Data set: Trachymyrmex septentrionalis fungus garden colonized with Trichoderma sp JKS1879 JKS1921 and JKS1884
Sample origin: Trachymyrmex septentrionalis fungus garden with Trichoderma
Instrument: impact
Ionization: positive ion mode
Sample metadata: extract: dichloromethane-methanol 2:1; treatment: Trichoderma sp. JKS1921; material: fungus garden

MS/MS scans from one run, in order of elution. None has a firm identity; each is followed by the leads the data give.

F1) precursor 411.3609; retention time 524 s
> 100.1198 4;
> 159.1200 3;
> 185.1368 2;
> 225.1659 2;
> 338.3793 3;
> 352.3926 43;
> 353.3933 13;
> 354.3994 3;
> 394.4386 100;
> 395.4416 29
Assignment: Tentative composition C29H47O+. This scan alone may not settle the call. Much of the strong signal is not assigned to this ion.

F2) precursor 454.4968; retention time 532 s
> 282.3149 8 <C19H40N+>;
> 284.3339 2;
> 300.3262 100 <C19H42NO+>;
> 301.3286 23;
> 302.3385 3;
> 340.3896 2;
> 452.5191 40
Assignment: Tentative composition C30H64NO+. (p = 0.81)

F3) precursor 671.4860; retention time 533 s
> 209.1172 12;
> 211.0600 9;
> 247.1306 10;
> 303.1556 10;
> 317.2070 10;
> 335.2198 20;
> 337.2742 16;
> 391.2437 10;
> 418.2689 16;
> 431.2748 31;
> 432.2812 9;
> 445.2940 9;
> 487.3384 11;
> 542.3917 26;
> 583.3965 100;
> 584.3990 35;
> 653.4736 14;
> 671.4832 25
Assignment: Tentative formulas, best first: C36H67N2O9+ 0.12.

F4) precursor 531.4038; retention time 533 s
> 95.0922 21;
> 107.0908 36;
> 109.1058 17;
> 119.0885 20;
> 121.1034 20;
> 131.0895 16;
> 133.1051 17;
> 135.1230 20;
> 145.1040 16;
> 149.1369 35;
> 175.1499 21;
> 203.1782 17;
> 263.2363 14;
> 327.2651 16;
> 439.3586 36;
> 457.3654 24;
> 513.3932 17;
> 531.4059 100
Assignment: The ion is C33H55O5+. Much of the strong signal is not assigned to this ion.

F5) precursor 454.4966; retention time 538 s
> 282.3177 8 <C19H40N+>;
> 284.3297 2;
> 300.3263 100 <C19H42NO+>;
> 301.3282 22;
> 302.3296 2;
> 338.3828 2;
> 452.5149 40
Assignment: Tentative composition C30H64NO+. (p = 0.81)

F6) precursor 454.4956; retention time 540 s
> 282.3164 10 <C19H40N+>;
> 300.3256 100 <C19H42NO+>;
> 301.3307 14;
> 302.3308 3;
> 452.5166 33
Assignment: Tentative composition C30H64NO+. (p = 0.81)

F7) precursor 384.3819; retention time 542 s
> 114.1311 13;
> 128.1452 10 <C8H18N+>;
> 142.1628 7;
> 156.1769 21;
> 170.1873 6;
> 184.2045 9;
> 212.2416 6;
> 217.1050 5;
> 226.2203 7;
> 240.2677 20;
> 278.2840 5;
> 280.2987 10;
> 296.2950 100 <C19H38NO+ (C5H12O lost)>;
> 297.2971 17;
> 298.3114 14 <C19H40NO+ (C5H10O lost)>;
> 314.3054 8 <C19H40NO2+ (C5H10 lost)>;
> 338.3727 8;
> 340.3515 9
Assignment: Tentative composition C24H50NO2+. This scan alone may not settle the call. (p = 0.83)

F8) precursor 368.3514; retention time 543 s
> 101.0664 3;
> 282.3150 100 <C19H40N+ (C4H6O2 lost)>;
> 283.3180 20;
> 308.3298 3;
> 326.3404 16;
> 327.3448 2
Assignment: Tentative composition C23H46NO2+. This scan alone may not settle the call. (p = 0.89)

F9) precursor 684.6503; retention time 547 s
> 121.1041 4;
> 252.2670 11;
> 264.2700 54 <C18H34N+>;
> 265.2528 26 <C18H33O+>;
> 270.2797 5 <C17H36NO+>;
> 282.2786 100 <C18H36NO+>;
> 283.2828 19;
> 300.2900 46 <C18H38NO2+>;
> 301.2903 8 <C22H37+>;
> 318.2968 5;
> 384.3800 6;
> 630.6028 4;
> 648.6277 10 <C42H82NO3+ (2 H2O lost)>;
> 649.6224 8;
> 666.6391 49 <C42H84NO4+ (H2O lost)>;
> 667.6395 22;
> 668.6443 4;
> 684.6442 5
Assignment: A weak lead: Cer 42:0;O4, C42H85NO5, [M+H]+. (p = 0.53)

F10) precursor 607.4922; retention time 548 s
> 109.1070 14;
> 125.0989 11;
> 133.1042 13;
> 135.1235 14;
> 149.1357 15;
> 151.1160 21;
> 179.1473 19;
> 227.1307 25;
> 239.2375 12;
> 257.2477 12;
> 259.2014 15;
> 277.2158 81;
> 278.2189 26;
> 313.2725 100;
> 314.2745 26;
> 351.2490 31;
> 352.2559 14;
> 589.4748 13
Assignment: The ion is C37H67O6+. This scan alone may not settle the call.

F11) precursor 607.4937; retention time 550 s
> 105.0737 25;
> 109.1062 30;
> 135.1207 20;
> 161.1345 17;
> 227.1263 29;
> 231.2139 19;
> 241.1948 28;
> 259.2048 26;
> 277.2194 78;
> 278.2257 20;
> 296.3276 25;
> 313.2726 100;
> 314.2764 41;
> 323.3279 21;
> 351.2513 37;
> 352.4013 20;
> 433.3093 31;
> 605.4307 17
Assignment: Tentative composition C37H67O6+. This scan alone may not settle the call.

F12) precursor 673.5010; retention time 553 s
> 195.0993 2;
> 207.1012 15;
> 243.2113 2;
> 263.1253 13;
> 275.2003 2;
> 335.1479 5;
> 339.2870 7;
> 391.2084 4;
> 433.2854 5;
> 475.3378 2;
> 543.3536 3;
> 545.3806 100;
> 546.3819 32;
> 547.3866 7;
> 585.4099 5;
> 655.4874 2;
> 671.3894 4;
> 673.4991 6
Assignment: Tentative formulas, best first: C36H69N2O9+ 0.13.

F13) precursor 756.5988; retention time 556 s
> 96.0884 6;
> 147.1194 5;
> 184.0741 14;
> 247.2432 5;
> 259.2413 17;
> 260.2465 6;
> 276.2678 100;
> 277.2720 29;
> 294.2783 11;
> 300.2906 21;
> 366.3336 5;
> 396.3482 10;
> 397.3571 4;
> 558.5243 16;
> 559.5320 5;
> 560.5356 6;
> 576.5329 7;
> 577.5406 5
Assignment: Tentative composition C43H82NO9+. Another ion of the same compound would help confirm this.

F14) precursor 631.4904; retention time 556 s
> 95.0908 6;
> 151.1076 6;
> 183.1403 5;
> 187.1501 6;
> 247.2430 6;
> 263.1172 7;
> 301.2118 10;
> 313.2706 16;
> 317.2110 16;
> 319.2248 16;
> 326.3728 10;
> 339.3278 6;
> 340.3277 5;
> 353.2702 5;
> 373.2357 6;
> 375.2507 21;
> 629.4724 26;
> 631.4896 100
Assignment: The ion is C37H68NaO6+. This scan alone may not settle the call.

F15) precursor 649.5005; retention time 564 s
> 139.0402 45 <C7H7O3+>;
> 198.0506 75;
> 211.0581 87 <C8H12NaO5+>;
> 223.1310 100 <C11H20NaO3+>;
> 279.2296 19 <C16H32NaO2+>;
> 295.1514 15;
> 313.2715 21;
> 335.2555 32 <C19H36NaO3+>;
> 337.2326 15;
> 394.2673 22;
> 407.2746 77;
> 408.2821 20;
> 507.3669 18 <C28H52NaO6+>;
> 519.3663 77 <C29H52NaO6+>;
> 520.3663 27;
> 631.4904 33 <C37H68NaO6+ (H2O lost)>;
> 632.4929 16;
> 649.5007 39 <precursor>
Assignment: Tentative composition C37H70NaO7+.

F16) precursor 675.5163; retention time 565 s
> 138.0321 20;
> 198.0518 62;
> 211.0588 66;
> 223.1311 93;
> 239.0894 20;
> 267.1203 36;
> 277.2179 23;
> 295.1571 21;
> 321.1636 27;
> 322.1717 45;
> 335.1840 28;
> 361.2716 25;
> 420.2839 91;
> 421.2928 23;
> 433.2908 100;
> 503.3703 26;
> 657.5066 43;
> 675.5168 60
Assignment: Tentative formulas, best first: C36H71N2O9+ 0.21.

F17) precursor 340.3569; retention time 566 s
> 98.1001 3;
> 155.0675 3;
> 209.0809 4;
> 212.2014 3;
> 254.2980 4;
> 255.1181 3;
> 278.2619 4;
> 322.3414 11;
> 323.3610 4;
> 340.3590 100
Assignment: Tentative composition C22H46NO+. This scan alone may not settle the call.

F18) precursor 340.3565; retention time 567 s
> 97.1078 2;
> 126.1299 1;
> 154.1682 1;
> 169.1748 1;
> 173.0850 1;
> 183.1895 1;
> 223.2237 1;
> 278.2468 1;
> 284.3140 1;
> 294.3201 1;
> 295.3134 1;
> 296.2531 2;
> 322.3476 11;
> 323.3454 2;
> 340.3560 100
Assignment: Tentative formulas, best first: C22H46NO+ 0.56. If right, neutral C22H45NO, [M+H]+. Losses from the precursor: H2O to 322.3476.

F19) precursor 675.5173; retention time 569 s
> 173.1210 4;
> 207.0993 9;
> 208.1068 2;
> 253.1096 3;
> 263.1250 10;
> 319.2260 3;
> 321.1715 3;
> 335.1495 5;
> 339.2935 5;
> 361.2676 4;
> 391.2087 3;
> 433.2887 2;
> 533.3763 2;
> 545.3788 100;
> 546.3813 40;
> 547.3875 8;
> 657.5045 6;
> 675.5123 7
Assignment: Tentative formulas, best first: C36H71N2O9+ 0.14.

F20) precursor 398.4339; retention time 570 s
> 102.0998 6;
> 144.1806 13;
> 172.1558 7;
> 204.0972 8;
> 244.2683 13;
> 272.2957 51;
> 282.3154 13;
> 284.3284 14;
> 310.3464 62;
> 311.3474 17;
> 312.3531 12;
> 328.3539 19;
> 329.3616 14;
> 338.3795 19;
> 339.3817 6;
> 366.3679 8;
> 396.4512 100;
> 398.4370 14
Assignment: Tentative composition C26H56NO+.

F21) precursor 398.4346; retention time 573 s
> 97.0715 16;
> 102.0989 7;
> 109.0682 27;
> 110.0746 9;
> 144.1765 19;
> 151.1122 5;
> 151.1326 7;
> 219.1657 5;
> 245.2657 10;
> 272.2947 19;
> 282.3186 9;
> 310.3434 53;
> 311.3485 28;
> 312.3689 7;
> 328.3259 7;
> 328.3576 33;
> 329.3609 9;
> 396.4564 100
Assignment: Tentative composition C26H56NO+. This scan alone may not settle the call. Much of the strong signal is not assigned to this ion.

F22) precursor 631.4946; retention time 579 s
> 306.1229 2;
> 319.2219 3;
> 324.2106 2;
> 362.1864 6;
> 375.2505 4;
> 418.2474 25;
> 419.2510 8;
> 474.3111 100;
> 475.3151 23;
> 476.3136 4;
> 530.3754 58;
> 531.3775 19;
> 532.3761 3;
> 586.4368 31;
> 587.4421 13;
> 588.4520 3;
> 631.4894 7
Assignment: Tentative composition C37H68NaO6+. This scan alone may not settle the call. Much of the strong signal is not assigned to this ion.

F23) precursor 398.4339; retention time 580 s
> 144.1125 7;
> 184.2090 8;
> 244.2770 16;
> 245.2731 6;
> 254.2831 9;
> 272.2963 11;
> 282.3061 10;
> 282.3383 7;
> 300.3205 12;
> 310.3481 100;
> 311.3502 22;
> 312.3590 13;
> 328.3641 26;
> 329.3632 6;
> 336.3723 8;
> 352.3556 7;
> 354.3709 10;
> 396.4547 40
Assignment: Tentative composition C26H56NO+.

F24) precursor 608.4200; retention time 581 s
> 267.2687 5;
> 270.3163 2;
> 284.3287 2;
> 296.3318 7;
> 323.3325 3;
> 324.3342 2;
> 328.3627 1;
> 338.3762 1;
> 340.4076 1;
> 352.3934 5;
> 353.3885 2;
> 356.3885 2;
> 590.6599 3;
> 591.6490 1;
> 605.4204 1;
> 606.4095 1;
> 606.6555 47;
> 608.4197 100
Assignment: Tentative composition C36H60NNaO3P+. Another ion of the same compound would help confirm this.

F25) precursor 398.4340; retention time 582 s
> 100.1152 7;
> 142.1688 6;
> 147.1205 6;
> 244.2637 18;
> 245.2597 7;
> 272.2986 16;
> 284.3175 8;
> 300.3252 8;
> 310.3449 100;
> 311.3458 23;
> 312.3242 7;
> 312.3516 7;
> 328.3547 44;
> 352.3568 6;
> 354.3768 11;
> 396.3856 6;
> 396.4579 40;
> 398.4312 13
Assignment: Tentative composition C26H56NO+. This scan alone may not settle the call.
